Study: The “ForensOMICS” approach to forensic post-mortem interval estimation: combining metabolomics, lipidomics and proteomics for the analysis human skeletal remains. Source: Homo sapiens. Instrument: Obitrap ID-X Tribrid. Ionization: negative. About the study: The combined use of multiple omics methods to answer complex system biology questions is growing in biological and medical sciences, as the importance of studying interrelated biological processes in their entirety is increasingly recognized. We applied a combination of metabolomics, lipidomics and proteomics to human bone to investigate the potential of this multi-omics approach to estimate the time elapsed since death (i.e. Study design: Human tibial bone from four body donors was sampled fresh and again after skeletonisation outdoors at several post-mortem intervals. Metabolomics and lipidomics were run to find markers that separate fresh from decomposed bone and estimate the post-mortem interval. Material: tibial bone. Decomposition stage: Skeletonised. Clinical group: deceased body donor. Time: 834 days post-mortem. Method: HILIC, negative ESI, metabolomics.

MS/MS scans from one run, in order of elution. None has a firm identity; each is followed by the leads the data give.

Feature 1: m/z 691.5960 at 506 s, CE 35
131.082 5 C5H11N2O2-
351.336 6 C22H43N2O-
391.232 4
395.325 19 C23H43N2O3-
609.507 3
627.517 72
645.528 100
691.596 12 C42H79N2O5- precursor
Result: Likely formula C42H80N2O5 ([M-H]-, ion C42H79N2O5-). Likely class: Carboxylic acids and derivatives. Estimated probability 0.96. The spectrum may be mixed.
Structure candidates for C42H80N2O5 [M-H]-, most likely first: CCCCCCCCCC=CCCCCCCCC(=O)OC(CCCCCCCCC)CCCCCCCC(=O)NC(CCCN)C(=O)O: 0.30 | CCCCCCCCCCCCCCCC(CC(=O)NC(CCCN)C(=O)O)OC(=O)CCCCCCCCCC1CC1CCCCCC: 0.09 | CCCCCCCCCC=CCCCCCCCC(=O)OC(CCCCCCCCCC)CCCCCCC(=O)NC(CCCN)C(=O)O (in silico): 0.03 | other: 0.58

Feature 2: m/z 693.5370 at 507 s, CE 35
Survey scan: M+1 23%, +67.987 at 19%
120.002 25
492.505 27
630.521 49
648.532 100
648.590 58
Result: Reads as inorganic or metal-containing ion. Estimated probability 0.80.

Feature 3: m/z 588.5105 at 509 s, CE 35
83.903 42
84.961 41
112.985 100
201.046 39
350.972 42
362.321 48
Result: Reads as inorganic or metal-containing ion. Estimated probability 0.65. The spectrum may be mixed.

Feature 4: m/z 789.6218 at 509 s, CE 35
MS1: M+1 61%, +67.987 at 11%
99.127 9
99.899 9
104.090 11
110.007 8
125.096 64 C8H13O-
155.813 12
158.015 12
175.927 14
187.097 24 C9H15O4-
210.818 13
233.769 16
237.092 15 C16H13O2-
245.774 15
251.086 14 C20H11-
261.133 20 C12H21O6-
281.247 98 C18H33O2-
301.151 16
439.886 20
525.377 100 C30H53O7-
644.102 16
738.388 18
789.616 49 C48H85O8- precursor
Result: Best ion formula, uncertain: C48H85O8-.

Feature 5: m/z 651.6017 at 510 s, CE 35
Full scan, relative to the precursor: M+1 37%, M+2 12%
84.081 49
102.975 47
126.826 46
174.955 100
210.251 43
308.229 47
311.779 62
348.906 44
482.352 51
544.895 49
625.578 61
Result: Reads as inorganic or metal-containing ion. Estimated probability 0.65.

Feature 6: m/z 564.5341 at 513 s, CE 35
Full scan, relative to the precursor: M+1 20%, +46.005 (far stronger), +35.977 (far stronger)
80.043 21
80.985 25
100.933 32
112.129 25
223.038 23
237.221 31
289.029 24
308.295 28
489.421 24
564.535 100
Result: Best ion formula, uncertain: C36H70NO3-. This scan alone may not settle the call.

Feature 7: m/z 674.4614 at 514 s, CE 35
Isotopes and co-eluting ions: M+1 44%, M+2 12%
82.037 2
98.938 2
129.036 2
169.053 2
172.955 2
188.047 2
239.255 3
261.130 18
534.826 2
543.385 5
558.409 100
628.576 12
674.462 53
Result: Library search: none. Ranked ion formulas (unconfirmed): C32H69NO11P- (score 0.46, explains 70%).

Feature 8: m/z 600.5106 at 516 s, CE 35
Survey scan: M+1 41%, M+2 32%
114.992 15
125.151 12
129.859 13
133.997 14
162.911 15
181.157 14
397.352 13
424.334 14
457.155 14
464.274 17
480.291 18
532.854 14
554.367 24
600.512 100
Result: Best ion formula, uncertain: C36H71ClNO3-. This ion alone may not settle the call. Much of the strong signal is not assigned to this ion.
